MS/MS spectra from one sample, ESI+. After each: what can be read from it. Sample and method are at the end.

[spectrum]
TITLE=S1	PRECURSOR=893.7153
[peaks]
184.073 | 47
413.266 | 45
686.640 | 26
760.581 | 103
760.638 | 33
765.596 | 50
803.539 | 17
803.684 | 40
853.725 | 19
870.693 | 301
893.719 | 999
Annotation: The ion is C55H98NaO7+. Another ion of the same compound would help confirm this. Elutes at 547 s.

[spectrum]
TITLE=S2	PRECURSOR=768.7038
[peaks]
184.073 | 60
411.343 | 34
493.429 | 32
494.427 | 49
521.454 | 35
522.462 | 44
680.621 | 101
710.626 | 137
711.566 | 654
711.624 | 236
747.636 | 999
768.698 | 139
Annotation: Tentative composition C47H94NO6+. Much of the strong signal is not assigned to this ion. Elutes at 553 s.

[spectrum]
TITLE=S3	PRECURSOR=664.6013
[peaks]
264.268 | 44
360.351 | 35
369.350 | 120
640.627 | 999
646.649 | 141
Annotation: The ion is C45H78NO2+. Much of the strong signal is not assigned to this ion. Elutes at 554 s.

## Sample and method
Sample metadata: run type: pooled QC
Study: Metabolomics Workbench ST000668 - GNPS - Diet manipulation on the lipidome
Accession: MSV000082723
